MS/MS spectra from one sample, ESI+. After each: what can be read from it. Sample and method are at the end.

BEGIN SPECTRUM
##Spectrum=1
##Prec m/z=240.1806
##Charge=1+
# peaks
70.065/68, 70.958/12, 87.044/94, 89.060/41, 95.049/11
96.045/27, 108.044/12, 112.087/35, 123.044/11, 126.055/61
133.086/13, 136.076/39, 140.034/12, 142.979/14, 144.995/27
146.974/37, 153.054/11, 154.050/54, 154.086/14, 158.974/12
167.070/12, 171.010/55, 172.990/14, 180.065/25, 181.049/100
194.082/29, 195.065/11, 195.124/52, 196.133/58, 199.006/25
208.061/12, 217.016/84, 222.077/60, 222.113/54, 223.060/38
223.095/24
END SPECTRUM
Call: Tentative composition C10H26NO5+. The call may need more than this one scan. Elutes at 0.5 min.

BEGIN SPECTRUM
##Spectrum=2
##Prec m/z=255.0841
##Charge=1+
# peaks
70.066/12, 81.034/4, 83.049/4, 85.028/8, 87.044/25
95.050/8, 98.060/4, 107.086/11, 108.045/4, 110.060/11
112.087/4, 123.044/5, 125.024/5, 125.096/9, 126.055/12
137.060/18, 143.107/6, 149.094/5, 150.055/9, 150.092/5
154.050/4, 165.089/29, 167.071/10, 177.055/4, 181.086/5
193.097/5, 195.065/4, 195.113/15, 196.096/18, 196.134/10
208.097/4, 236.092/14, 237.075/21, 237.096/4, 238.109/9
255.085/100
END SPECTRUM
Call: Losses from the precursor: H2O to 237.075. By mass alone: 150.092 C9H12NO+, 143.107 C8H15O2+, 126.055 C6H8NO2+, 125.096 C8H13O+, 110.060 C6H8NO+, 108.045 C6H6NO+, 98.060 C5H8NO+, 95.050 C6H7O+, 87.044 C4H7O2+, 85.028 C4H5O2+, 83.049 C5H7O+, 81.034 C5H5O+, 70.066 C4H8N+. No formula scored well. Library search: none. Elutes at 0.5 min.

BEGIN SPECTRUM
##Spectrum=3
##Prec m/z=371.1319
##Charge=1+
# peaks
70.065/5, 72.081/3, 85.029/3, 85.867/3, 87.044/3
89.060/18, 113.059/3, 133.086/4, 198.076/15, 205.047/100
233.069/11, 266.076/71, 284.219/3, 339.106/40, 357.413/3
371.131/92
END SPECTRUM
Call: Losses from the precursor: CH4O to 339.106. By mass alone: 89.060 C4H9O2+. No formula scored well. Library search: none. Elutes at 0.5 min.

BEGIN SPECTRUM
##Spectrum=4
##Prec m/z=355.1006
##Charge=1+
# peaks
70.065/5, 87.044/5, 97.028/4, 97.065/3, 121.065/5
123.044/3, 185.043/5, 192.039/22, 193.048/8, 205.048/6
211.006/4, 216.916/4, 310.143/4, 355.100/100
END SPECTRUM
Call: Losses from the precursor: C6H10O5 to 193.048. By mass alone: 123.044 C7H7O2+, 121.065 C8H9O+, 97.065 C6H9O+, 97.028 C5H5O2+, 87.044 C4H7O2+, 70.065 C4H8N+. No formula scored well. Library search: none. Elutes at 0.5 min.

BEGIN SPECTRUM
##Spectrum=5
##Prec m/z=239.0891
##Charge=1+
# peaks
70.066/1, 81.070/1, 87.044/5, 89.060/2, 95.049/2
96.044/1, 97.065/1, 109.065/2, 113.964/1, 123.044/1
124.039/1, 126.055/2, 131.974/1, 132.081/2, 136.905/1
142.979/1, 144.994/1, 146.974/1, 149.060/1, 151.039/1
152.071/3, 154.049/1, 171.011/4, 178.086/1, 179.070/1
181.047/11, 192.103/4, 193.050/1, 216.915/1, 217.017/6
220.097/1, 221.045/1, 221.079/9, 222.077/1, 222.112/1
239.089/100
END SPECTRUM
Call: Tentative composition C10H16NaO5+. Elutes at 0.6 min.
Fragment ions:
81.070 = C6H9+
87.044 = C4H7O2+
89.060 = C4H9O2+
95.049 = C6H7O+
97.065 = C6H9O+
109.065 = C7H9O+
123.044 = C7H7O2+
149.060 = C9H9O2+
151.039 = C8H7O3+
179.070 = C10H11O3+
181.047 = C7H10NaO4+
221.079 = C10H14NaO4+
239.089 = precursor

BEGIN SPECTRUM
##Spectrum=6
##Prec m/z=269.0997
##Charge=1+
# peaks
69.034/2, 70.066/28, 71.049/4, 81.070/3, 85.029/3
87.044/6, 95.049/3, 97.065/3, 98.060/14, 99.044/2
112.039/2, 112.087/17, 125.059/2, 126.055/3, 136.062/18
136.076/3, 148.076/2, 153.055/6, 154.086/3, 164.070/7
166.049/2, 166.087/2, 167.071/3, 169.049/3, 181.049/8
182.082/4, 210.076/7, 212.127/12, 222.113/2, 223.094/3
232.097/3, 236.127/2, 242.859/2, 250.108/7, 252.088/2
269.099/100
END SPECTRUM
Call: By mass alone: 166.087 C9H12NO2+, 136.076 C8H10NO+, 136.062 C5H6N5+, 112.087 C5H10N3+, 112.039 C5H6NO2+, 98.060 C5H8NO+, 97.065 C6H9O+, 95.049 C6H7O+, 87.044 C4H7O2+, 85.029 C4H5O2+, 81.070 C6H9+, 71.049 C4H7O+, 70.066 C4H8N+, 69.034 C4H5O+. No formula scored well. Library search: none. Elutes at 0.6 min.

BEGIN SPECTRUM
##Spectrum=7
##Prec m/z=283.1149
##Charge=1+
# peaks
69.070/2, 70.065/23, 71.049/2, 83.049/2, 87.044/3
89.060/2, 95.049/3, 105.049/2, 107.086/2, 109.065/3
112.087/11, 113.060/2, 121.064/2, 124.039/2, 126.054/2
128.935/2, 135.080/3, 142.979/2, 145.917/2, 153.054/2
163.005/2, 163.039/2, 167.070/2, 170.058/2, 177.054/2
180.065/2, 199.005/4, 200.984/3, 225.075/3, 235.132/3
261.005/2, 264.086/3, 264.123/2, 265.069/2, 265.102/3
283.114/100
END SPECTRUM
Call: Candidate ion formulas, none certain: C10H15N6O4+ 0.80. Top candidate: [M+H]+ of C10H14N6O4. Under C10H15N6O4+: main product ions: 126.054 C6H8NO2+, 124.039 C6H6NO2+, 113.060 C6H9O2+, 112.087 C5H10N3+, 95.049 C6H7O+, 89.060 C4H9O2+, 87.044 C4H7O2+, 83.049 C5H7O+, 71.049 C4H7O+, 70.065 C4H8N+, 69.070 C5H9+. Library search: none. Elutes at 0.6 min.

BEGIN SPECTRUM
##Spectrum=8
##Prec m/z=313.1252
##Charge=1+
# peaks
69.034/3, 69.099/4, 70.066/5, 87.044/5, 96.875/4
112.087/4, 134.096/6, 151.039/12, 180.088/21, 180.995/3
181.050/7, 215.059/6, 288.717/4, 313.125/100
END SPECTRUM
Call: By mass alone: 112.087 C5H10N3+, 87.044 C4H7O2+, 70.066 C4H8N+, 69.034 C4H5O+. Candidate ion formulas, none certain: C11H17N6O5+ 0.13. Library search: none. Elutes at 0.6 min.

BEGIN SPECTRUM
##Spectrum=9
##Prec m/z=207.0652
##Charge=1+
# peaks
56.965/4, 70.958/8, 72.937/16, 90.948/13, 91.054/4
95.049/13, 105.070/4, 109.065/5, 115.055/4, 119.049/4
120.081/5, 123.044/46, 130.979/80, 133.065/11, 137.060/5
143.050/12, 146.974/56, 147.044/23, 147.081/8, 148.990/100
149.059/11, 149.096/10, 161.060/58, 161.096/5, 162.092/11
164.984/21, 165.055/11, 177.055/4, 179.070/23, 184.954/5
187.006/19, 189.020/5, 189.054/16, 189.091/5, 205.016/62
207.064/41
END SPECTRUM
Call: Tentative composition C11H11O4+. Elutes at 0.6 min.

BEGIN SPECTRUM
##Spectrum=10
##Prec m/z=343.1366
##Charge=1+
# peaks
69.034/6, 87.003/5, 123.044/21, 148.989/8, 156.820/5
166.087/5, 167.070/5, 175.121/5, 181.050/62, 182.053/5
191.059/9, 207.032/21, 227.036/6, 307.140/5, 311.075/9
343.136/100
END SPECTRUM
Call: By mass alone: 123.044 C7H7O2+, 69.034 C4H5O+. No formula scored well. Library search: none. Elutes at 0.6 min.

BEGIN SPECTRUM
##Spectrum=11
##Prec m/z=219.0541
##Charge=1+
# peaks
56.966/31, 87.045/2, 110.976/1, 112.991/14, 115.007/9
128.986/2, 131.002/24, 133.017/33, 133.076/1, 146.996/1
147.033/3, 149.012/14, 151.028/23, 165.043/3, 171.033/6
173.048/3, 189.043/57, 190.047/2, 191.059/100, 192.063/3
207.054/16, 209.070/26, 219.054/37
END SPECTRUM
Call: Likely calcium adduct ion: CaC7H15O5+. Elutes at 0.6 min.

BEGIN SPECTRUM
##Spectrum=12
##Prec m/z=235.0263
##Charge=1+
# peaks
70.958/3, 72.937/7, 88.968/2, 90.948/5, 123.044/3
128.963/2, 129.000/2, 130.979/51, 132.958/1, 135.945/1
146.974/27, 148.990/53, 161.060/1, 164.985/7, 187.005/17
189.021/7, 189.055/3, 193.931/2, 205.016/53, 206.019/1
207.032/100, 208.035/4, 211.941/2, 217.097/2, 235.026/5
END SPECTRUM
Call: Likely iron adduct ion: FeC7H15O5+. Elutes at 0.6 min.

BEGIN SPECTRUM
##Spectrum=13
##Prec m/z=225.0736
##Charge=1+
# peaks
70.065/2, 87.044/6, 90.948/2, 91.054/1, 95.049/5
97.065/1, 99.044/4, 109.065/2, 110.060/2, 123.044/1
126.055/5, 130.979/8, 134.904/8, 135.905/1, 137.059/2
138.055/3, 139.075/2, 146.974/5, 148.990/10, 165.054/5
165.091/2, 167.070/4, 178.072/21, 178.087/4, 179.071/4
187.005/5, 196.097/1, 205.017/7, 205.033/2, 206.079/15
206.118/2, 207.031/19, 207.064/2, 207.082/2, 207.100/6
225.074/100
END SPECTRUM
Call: Tentative composition C9H14NaO5+. The call may need more than this one scan. Elutes at 0.6 min.

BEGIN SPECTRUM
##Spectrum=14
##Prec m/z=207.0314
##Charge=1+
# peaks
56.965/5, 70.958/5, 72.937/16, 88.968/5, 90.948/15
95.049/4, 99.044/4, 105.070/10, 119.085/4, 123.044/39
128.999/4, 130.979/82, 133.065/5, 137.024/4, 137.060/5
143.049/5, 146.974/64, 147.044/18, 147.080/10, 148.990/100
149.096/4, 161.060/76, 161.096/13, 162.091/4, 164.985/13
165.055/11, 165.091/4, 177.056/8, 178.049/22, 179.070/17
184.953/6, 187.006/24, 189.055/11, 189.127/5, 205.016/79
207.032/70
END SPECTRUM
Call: Likely iron adduct ion: FeC6H15O4+. Elutes at 0.6 min.

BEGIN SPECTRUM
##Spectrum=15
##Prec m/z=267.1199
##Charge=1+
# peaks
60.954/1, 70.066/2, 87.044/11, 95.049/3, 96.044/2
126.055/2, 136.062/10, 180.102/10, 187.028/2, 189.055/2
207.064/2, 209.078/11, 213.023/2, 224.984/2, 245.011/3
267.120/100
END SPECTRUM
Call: By mass alone: 136.062 C5H6N5+, 96.044 C5H6NO+, 95.049 C6H7O+, 87.044 C4H7O2+, 70.066 C4H8N+. No formula scored well. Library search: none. Elutes at 0.6 min.

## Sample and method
Acquired on: Q Exactive
Method: C18 RP-UHPLC Q Exactive positive
Run type: blank
Dataset: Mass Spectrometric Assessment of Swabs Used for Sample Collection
